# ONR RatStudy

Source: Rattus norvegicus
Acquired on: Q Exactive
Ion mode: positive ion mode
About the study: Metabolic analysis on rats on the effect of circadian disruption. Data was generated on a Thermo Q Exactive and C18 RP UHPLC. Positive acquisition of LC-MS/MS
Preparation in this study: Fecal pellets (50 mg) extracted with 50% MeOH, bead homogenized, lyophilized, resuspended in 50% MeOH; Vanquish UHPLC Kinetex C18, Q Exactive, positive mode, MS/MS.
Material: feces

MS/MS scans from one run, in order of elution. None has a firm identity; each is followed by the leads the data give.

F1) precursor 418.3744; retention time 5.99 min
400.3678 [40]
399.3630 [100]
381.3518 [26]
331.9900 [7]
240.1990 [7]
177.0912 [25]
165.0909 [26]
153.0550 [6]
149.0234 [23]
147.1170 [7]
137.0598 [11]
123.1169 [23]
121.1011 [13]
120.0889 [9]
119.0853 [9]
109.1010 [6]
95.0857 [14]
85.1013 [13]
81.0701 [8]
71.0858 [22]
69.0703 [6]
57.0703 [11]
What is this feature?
Best ion formula, uncertain: C28H49O2+. What was isolated is the M+1 isotope of that ion.

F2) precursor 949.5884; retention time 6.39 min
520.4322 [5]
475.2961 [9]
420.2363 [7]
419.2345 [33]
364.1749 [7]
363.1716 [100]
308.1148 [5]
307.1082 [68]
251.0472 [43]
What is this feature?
Best ion formula, uncertain: C56H87O8P2+.
Candidates for C28H43O4P [2M+H]+, with the chance of each: bis(2,4-ditert-butylphenyl) hydrogen phosphate, CC(C)(C)c1ccc(OP(=O)(O)Oc2ccc(C(C)(C)C)cc2C(C)(C)C)c(C(C)(C)C)c1, p=0.30 | other, p=0.70
Assigned peaks: 251.0472 = C12H12O4P+

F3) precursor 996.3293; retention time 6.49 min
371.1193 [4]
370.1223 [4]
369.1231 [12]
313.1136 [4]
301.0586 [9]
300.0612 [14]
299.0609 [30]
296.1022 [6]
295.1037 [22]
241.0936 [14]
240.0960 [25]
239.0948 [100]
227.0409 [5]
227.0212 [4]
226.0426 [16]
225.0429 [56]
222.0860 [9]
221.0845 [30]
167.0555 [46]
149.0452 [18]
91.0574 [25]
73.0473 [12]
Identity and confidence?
Reads as siloxane background ion.

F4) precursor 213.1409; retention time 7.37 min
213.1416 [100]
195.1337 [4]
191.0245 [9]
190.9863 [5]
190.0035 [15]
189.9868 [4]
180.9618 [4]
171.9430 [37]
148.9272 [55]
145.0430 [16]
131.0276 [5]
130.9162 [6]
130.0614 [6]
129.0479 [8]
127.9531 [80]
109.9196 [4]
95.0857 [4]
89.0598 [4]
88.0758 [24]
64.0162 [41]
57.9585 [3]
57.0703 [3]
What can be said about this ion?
No annotation.

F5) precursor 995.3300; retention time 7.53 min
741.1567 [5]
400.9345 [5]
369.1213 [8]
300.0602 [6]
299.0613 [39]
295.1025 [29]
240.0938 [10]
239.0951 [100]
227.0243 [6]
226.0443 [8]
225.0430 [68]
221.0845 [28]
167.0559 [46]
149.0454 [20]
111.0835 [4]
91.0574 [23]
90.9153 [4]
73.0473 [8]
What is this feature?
Reads as siloxane background ion.

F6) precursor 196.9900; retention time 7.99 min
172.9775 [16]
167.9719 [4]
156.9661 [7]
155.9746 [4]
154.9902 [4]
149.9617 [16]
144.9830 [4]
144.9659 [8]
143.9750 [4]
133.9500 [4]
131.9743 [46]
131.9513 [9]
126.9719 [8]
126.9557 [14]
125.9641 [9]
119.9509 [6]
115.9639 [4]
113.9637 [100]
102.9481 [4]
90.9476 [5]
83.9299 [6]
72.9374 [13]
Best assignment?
Reads as inorganic or metal-containing ion.

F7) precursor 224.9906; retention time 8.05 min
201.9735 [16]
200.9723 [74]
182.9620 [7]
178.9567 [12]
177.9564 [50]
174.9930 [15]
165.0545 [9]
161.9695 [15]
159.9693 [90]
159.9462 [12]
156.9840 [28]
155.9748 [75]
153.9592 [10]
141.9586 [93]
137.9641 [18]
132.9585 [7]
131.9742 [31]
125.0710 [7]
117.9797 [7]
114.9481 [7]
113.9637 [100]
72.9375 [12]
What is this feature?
Reads as inorganic or metal-containing ion.
